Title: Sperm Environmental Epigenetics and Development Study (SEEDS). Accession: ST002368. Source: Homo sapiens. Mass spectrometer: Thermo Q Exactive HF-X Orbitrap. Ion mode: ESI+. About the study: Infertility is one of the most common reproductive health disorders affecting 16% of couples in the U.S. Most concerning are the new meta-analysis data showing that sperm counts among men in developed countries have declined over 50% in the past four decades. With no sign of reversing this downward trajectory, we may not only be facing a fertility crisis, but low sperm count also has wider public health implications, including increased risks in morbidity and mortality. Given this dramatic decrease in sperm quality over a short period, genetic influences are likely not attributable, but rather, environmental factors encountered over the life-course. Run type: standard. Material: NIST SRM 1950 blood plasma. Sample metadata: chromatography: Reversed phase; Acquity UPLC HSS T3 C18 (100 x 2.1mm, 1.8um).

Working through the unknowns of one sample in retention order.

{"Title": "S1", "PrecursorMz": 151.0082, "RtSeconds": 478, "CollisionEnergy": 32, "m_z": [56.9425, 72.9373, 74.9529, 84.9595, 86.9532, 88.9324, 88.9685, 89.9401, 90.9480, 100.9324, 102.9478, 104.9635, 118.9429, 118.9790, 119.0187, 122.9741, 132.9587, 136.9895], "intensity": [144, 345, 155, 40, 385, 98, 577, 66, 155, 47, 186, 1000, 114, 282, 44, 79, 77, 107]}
Reads as inorganic or metal-containing ion.

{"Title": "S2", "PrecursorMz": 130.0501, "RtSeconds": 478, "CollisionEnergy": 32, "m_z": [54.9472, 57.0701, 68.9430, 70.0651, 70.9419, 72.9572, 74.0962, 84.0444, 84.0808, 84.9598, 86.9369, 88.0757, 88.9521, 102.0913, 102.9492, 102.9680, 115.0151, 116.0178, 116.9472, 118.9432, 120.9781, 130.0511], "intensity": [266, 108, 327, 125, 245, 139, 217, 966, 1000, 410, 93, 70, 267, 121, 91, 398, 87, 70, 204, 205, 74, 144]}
Composition C5H8NO3+; not identified further. The spectrum may be mixed.

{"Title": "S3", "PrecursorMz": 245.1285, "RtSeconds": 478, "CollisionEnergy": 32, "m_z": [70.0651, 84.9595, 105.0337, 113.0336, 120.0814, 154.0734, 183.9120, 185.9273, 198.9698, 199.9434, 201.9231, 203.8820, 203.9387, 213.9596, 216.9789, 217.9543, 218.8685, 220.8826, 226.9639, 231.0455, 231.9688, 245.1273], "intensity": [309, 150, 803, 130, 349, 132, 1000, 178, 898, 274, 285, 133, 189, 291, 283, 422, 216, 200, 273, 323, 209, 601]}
Composition C14H17N2O2+; not identified further. Some main peaks are unassigned, so the spectrum may be mixed.

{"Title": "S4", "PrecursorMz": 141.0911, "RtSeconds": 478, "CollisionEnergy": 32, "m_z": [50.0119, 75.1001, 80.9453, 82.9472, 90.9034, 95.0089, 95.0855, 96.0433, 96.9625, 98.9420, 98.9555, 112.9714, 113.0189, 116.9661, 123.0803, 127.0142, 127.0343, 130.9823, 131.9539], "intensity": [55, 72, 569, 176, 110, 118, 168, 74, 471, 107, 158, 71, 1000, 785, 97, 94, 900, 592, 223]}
Tentative composition C8H13O2+. The call may need more than this one scan. Some main peaks are unassigned, so the spectrum may be mixed. The spectrum may be mixed.

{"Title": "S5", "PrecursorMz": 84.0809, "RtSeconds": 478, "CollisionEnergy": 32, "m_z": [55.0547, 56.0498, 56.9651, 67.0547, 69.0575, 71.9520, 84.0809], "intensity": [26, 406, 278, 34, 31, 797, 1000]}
Composition C5H10N+; not identified further. The spectrum may be mixed.

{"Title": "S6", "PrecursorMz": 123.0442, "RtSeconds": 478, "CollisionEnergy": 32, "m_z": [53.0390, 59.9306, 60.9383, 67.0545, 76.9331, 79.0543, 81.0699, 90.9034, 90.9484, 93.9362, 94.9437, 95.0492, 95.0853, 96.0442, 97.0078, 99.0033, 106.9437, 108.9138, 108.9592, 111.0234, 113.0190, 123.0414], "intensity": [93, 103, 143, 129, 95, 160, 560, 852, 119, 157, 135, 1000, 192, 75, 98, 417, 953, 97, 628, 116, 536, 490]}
Tentative composition C7H7O2+. The call may need more than this one scan. The spectrum may be mixed.

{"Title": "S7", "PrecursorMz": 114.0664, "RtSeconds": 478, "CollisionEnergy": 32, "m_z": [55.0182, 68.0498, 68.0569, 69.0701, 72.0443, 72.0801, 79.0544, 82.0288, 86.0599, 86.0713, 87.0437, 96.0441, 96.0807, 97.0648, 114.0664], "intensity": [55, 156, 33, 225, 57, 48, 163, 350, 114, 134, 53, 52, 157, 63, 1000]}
Composition C4H8N3O+; not identified further. The spectrum may be mixed.

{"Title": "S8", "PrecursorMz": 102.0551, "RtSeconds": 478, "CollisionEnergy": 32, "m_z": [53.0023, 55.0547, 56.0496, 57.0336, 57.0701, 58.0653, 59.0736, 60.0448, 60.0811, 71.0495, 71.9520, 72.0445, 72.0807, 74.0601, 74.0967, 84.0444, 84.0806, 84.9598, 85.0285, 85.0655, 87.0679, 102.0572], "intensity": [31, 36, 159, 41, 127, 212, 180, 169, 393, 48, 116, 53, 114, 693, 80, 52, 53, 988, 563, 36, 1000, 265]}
Likely formula C4H7NO2 ([M+H]+, ion C4H8NO2+). The spectrum may be mixed.

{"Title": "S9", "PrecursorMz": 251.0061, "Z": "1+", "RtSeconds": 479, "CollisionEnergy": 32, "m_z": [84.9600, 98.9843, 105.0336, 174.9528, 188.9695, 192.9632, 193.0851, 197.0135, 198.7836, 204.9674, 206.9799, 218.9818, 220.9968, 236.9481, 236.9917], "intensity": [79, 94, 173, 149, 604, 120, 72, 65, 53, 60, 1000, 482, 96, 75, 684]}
Reads as inorganic or metal-containing ion.

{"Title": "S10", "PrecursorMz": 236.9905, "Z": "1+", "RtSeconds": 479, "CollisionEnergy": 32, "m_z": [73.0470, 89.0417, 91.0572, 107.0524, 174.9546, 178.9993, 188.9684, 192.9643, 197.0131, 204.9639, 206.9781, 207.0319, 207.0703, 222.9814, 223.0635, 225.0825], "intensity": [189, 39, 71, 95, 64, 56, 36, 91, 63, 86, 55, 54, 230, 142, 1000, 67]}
Reads as siloxane background ion. The spectrum may be mixed.

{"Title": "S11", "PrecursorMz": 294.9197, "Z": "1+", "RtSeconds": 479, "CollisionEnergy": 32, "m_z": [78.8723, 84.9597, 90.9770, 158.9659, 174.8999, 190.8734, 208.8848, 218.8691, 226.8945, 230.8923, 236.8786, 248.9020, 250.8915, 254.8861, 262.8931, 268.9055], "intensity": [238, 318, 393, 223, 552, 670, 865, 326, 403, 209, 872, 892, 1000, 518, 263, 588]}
Reads as inorganic or metal-containing ion.

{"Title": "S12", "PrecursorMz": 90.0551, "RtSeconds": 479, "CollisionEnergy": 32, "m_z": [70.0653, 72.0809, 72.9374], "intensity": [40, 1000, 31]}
Tentative composition C3H8NO2+. Some main peaks are unassigned, so the spectrum may be mixed. The spectrum may be mixed.

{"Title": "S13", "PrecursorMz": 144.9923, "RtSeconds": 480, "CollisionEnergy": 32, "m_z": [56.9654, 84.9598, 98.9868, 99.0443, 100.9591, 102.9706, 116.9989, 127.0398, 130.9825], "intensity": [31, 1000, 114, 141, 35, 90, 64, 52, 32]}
Reads as inorganic or metal-containing ion. The spectrum may be mixed.

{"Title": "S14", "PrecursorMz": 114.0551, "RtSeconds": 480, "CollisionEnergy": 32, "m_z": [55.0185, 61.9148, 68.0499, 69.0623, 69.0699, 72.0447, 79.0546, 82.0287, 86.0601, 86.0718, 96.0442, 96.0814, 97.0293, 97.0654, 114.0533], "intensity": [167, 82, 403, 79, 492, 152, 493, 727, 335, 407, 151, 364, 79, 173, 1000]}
Likely formula C5H7NO2 ([M+H]+, ion C5H8NO2+). The spectrum may be mixed.

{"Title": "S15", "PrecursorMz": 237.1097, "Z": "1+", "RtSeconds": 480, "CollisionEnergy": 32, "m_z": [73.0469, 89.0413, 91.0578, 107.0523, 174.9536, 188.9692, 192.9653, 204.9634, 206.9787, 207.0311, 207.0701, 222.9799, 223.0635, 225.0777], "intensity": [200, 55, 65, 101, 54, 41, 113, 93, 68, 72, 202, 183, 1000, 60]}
Reads as siloxane background ion. The spectrum may be mixed.

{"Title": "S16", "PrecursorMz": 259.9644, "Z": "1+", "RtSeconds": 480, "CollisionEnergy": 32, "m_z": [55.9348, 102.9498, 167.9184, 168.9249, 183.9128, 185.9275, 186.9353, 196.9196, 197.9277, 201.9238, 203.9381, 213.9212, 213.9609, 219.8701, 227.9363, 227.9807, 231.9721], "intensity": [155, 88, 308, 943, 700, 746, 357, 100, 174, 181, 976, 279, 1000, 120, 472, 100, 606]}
Reads as inorganic or metal-containing ion. A better scan would help confirm this. The spectrum may be mixed.

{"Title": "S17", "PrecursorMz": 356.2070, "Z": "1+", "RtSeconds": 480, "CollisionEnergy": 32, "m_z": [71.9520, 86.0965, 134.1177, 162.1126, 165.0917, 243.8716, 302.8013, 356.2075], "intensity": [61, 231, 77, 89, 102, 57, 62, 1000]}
Ranked ion formulas (unconfirmed): C18H30NO6+, score 0.58. Under C18H30NO6+: fragments: 165.0917 C10H13O2+, 162.1126 C7H16NO3+, 134.1177 C6H16NO2+, 86.0965 C5H12N+.

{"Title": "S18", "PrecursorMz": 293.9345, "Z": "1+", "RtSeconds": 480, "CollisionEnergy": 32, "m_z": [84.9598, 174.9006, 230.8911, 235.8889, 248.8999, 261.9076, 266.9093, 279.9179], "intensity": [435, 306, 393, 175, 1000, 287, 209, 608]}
Reads as inorganic or metal-containing ion.

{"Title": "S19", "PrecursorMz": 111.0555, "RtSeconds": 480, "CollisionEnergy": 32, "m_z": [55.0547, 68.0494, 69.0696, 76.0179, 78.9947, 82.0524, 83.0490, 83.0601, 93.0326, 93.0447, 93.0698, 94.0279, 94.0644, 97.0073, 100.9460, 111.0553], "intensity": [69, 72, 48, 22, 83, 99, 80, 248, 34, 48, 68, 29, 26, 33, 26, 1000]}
Likely formula C5H6N2O ([M+H]+, ion C5H7N2O+). The spectrum may be mixed.
Chance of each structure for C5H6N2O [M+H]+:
- 44% Imidazole-4-acetaldehyde, O=CCc1c[nH]cn1
- 56% none of these
Peaks:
- 55.0547: C4H7+ (loss of CN2O)
- 68.0494: C4H6N+ (loss of HNCO)
- 83.0601: C4H7N2+ (loss of CO)
- 93.0447: C5H5N2+ (loss of H2O)
- 94.0279: C5H4NO+ (loss of NH3)
- 111.0553: precursor

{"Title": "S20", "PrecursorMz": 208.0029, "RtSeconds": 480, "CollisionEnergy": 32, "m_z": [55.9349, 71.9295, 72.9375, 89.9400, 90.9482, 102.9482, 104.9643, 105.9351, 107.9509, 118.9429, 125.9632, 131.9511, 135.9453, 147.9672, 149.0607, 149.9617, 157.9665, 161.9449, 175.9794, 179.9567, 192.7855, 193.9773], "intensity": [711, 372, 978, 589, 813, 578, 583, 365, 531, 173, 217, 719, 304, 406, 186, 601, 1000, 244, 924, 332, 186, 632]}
Reads as inorganic or metal-containing ion.

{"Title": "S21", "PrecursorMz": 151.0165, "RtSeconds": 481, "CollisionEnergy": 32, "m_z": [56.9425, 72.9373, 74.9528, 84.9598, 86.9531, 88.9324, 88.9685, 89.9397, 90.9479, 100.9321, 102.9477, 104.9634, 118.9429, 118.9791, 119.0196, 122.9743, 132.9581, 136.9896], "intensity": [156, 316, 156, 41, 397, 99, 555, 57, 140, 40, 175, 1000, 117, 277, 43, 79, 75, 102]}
Reads as inorganic or metal-containing ion. The spectrum may be mixed.

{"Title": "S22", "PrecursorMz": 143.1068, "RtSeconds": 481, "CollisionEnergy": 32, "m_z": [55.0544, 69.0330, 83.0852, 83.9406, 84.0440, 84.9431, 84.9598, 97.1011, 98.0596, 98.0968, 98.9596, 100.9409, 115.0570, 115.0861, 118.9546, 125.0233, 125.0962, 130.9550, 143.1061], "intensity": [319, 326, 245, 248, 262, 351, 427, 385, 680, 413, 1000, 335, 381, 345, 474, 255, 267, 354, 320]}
Tentative composition C8H15O2+. The call may need more than this one scan. The spectrum may be mixed.
